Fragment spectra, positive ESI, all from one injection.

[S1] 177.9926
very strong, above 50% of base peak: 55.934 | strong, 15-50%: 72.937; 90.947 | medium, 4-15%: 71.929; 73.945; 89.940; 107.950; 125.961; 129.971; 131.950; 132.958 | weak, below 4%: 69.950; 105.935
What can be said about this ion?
Likely inorganic or metal-containing ion. It comes off at 58 s.

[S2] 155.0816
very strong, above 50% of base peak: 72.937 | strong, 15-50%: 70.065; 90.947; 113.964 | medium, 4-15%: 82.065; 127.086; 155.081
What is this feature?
Best ion formula, uncertain: C7H11N2O2+. Much of the strong signal is not assigned to this ion. It comes off at 34 s.

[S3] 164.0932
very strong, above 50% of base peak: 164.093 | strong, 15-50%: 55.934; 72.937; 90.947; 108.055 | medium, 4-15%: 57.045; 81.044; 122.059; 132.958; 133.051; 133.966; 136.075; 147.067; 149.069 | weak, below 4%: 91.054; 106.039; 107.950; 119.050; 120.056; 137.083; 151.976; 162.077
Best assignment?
The ion is C7H10N5+. This scan alone may not settle the call. It comes off at 76 s.

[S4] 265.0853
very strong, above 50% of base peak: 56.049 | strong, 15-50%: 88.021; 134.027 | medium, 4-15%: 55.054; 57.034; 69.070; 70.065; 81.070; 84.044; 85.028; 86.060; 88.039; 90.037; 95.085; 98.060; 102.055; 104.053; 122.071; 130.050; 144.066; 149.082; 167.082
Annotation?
Tentatively CSCCC(NC(=O)CC(N)C(=O)O)C(=O)O (C9H16N2O5S, [M+H]+). This scan alone may not settle the call. It comes off at 66 s.
Peak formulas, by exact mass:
  167.082: C8H11N2O2+ (CH6O3S lost)
  144.066: C6H10NO3+
  134.027: C4H8NO2S+
  130.050: C5H8NO3+
  104.053: C4H10NS+
  102.055: C4H8NO2+
  98.060: C5H8NO+
  95.085: C7H11+
  90.037: C3H8NS+
  88.039: C3H6NO2+
  88.021: C3H6NS+
  86.060: C4H8NO+
  85.028: C4H5O2+
  84.044: C4H6NO+
  81.070: C6H9+
  70.065: C4H8N+
  69.070: C5H9+
  57.034: C3H5O+
  56.049: C3H6N+
  55.054: C4H7+
Candidates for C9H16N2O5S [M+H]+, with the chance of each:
  CSCCC(NC(=O)CC(N)C(=O)O)C(=O)O 60%
  Asp-Met, CSCCC(NC(=O)C(N)CC(=O)O)C(=O)O 3%
  something else 37%

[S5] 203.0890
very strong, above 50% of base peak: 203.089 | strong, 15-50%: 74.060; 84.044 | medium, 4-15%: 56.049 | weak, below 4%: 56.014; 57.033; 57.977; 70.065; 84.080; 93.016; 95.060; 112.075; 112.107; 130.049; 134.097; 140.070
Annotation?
Low-mass fragments fit 130.049 C5H8NO3+, 112.075 C6H10NO+, 95.060 C5H7N2+, 84.080 C5H10N+, 84.044 C4H6NO+, 74.060 C3H8NO+, 70.065 C4H8N+, 56.049 C3H6N+. Often a marker: 84.044 (glutamate or glutamine fragment); isomers are possible. No confident formula. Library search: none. It comes off at 75 s.

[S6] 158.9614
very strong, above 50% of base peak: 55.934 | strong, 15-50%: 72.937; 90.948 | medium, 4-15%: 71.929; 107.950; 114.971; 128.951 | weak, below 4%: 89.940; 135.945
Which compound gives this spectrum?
Likely inorganic or metal-containing ion. It comes off at 37 s.

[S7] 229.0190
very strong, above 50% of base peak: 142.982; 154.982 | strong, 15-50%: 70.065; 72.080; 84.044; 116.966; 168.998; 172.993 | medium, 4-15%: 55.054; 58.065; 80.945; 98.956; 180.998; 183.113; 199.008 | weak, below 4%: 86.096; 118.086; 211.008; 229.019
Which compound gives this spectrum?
Mass differences fit CH2O to 199.008, C2H4O2 to 168.998. No confident formula. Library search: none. It comes off at 76 s.

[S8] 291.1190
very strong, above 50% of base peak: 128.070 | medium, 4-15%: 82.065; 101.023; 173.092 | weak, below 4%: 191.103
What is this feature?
Tentatively N-succinyl-LL-2,6-diaminopimelic acid, NC(CCCC(NC(=O)CCC(=O)O)C(=O)O)C(=O)O (C11H18N2O7, [M+H]+). Class: Carboxylic acids and derivatives. It comes off at 64 s.
Peak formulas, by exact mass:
  173.092: C7H13N2O3+
  128.070: C6H10NO2+
  101.023: C4H5O3+
  82.065: C5H8N+
Candidates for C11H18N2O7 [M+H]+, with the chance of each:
  N-succinyl-LL-2,6-diaminopimelic acid, NC(CCCC(NC(=O)CCC(=O)O)C(=O)O)C(=O)O 68%
  something else 32%

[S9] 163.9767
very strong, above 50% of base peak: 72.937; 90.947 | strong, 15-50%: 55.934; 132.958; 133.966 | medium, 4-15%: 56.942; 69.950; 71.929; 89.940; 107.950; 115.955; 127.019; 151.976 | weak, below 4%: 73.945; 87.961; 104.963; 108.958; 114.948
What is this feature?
Likely inorganic or metal-containing ion. It comes off at 60 s.

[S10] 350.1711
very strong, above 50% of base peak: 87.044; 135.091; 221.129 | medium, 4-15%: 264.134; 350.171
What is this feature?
Best ion formula, uncertain: C17H24N3O5+. This ion alone may not settle the call. It comes off at 84 s.
Peak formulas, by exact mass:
  350.171: precursor
  264.134: C13H18N3O3+ (C4H6O2 lost)
  221.129: C12H17N2O2+
  135.091: C8H11N2+
  87.044: C4H7O2+

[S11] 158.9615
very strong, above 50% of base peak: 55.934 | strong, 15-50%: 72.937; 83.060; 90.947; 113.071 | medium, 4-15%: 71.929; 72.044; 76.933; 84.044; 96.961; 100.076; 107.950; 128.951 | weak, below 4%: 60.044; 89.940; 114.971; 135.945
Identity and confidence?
Likely inorganic or metal-containing ion. It comes off at 77 s.

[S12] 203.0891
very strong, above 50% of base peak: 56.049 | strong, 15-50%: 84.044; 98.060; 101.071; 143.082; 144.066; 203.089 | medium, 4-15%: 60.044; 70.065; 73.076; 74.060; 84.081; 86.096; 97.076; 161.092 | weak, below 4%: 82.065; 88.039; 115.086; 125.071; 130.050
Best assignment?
Low-mass fragments fit 144.066 C6H10NO3+, 143.082 C6H11N2O2+, 101.071 C4H9N2O+, 98.060 C5H8NO+, 84.044 C4H6NO+, 74.060 C3H8NO+, 73.076 C3H9N2+, 70.065 C4H8N+, 60.044 C2H6NO+, 56.049 C3H6N+. Often a marker: 84.044 (glutamate or glutamine fragment); isomers are possible. No confident formula. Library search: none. It comes off at 55 s.

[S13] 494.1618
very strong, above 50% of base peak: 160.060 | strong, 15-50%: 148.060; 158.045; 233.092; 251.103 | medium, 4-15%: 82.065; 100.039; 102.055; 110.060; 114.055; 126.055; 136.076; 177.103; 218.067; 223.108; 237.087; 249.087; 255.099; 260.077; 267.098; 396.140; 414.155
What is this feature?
Best ion formula, uncertain: C18H28N3O13+. It comes off at 67 s.
Peak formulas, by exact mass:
  396.140: C17H22N3O8+ (CH6O5 lost)
  267.098: C12H15N2O5+
  251.103: C12H15N2O4+
  249.087: C12H13N2O4+
  237.087: C11H13N2O4+
  233.092: C12H13N2O3+
  223.108: C11H15N2O3+
  177.103: C10H13N2O+
  160.060: C6H10NO4+
  158.045: C6H8NO4+
  148.060: C5H10NO4+
  136.076: C8H10NO+
  126.055: C6H8NO2+
  114.055: C5H8NO2+
  110.060: C6H8NO+
  102.055: C4H8NO2+
  100.039: C4H6NO2+
  82.065: C5H8N+

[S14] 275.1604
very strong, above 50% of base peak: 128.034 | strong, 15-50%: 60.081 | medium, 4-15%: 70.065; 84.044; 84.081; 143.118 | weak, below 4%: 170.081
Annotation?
Best ion formula, uncertain: C12H23N2O5+. It comes off at 82 s.
Peak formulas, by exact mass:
  143.118: C7H15N2O+
  128.034: C5H6NO3+
  84.081: C5H10N+
  84.044: C4H6NO+
  70.065: C4H8N+
  60.081: C3H10N+

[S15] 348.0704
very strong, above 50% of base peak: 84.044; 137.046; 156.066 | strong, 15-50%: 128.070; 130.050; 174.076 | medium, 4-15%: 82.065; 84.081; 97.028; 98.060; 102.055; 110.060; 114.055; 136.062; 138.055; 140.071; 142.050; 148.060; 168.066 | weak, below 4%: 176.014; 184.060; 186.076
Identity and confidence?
[M+H]+ of C10H14N5O7P; probably adenosine 5'-monophosphate, Nc1ncnc2c1ncn2C1OC(COP(=O)(O)O)C(O)C1O or a near isomer. This scan alone may not settle the call. It comes off at 65 s.
Peak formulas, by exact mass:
  168.066: C8H10NO3+
  156.066: C7H10NO3+
  148.060: C5H10NO4+
  142.050: C6H8NO3+
  140.071: C7H10NO2+
  138.055: C7H8NO2+
  137.046: C5H5N4O+
  136.062: C5H6N5+
  130.050: C5H8NO3+
  128.070: C6H10NO2+
  114.055: C5H8NO2+
  110.060: C6H8NO+
  102.055: C4H8NO2+
  98.060: C5H8NO+
  97.028: C5H5O2+
  84.081: C5H10N+
  84.044: C4H6NO+
  82.065: C5H8N+
Candidates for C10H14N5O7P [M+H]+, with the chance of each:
  adenosine 5'-monophosphate, Nc1ncnc2c1ncn2C1OC(COP(=O)(O)O)C(O)C1O 45%
  2'-Adenylic acid, Nc1ncnc2c1ncn2C1OC(CO)C(O)C1OP(=O)(O)O 14%
  3'-AMP, Nc1ncnc2c1ncn2C1OC(CO)C(OP(=O)(O)O)C1O 13%
  Nc1ncnc2c1ncn2C1OC(C(O)P(=O)(O)O)C(O)C1O 4%
  something else 24%

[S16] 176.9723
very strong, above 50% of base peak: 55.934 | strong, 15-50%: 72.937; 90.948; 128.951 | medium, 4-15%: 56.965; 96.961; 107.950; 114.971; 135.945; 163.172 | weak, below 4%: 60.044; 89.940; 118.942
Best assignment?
Likely inorganic or metal-containing ion. It comes off at 39 s.

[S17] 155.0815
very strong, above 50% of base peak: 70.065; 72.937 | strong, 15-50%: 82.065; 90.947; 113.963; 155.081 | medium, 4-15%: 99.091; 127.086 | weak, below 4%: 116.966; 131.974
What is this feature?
Best ion formula, uncertain: C7H11N2O2+. Much of the strong signal is not assigned to this ion. It comes off at 63 s.

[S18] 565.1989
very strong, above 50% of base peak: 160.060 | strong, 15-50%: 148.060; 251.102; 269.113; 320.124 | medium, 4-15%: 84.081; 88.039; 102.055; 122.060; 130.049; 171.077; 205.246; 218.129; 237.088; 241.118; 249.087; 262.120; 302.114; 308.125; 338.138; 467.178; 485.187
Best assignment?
Best ion formula, uncertain: C21H33N4O14+. It comes off at 67 s.
Peak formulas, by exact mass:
  467.178: C20H27N4O9+ (CH6O5 lost)
  338.138: C20H20NO4+
  320.124: C15H18N3O5+
  302.114: C15H16N3O4+
  269.113: C12H17N2O5+
  251.102: C12H15N2O4+
  249.087: C12H13N2O4+
  241.118: C11H17N2O4+
  218.129: C12H16N3O+
  160.060: C6H10NO4+
  148.060: C5H10NO4+
  130.049: C5H8NO3+
  122.060: C7H8NO+
  102.055: C4H8NO2+
  88.039: C3H6NO2+
  84.081: C5H10N+

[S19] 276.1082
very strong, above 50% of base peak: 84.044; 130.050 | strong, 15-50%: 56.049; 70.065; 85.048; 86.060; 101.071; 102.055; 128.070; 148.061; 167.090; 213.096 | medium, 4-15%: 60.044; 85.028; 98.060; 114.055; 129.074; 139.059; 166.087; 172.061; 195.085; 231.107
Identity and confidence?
C11H18NO7+; most likely C11H17NO7 as [M+H]+. No structure assigned. It comes off at 66 s.
Peak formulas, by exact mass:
  172.061: C7H10NO4+
  166.087: C9H12NO2+
  148.061: C5H10NO4+
  130.050: C5H8NO3+
  128.070: C6H10NO2+
  114.055: C5H8NO2+
  102.055: C4H8NO2+
  98.060: C5H8NO+
  86.060: C4H8NO+
  85.028: C4H5O2+
  84.044: C4H6NO+
  70.065: C4H8N+
  60.044: C2H6NO+
  56.049: C3H6N+
Candidates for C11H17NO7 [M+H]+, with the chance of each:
  2-[[(4R)-4-carboxypentanoyl]amino]pentanedioic acid, CC(CCC(=O)NC(CCC(=O)O)C(=O)O)C(=O)O 6%
  2-(5-carboxypentanoylamino)pentanedioic acid, O=C(O)CCCCC(=O)NC(CCC(=O)O)C(=O)O (in silico) 5%
  something else 89%

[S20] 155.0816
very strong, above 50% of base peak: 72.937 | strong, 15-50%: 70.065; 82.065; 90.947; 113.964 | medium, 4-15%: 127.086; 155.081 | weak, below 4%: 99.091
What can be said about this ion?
Best ion formula, uncertain: C7H11N2O2+. Much of the strong signal is not assigned to this ion. It comes off at 59 s.

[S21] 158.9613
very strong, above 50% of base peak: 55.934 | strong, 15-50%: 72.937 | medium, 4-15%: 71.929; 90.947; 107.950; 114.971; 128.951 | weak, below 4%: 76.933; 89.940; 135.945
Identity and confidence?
Likely inorganic or metal-containing ion. It comes off at 41 s.

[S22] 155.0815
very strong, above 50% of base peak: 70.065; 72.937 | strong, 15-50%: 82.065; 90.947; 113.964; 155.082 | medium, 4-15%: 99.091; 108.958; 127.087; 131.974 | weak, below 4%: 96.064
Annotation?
Best ion formula, uncertain: C7H11N2O2+. Much of the strong signal is not assigned to this ion. It comes off at 41 s.

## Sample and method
Organism or sample type: Amycolatopsis japonicum
Acquired on: Orbitrap ID-X
Preparation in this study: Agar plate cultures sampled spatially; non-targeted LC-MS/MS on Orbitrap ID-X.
Genotype: EDDS gene deletion mutant
Setting: agar plate
Study: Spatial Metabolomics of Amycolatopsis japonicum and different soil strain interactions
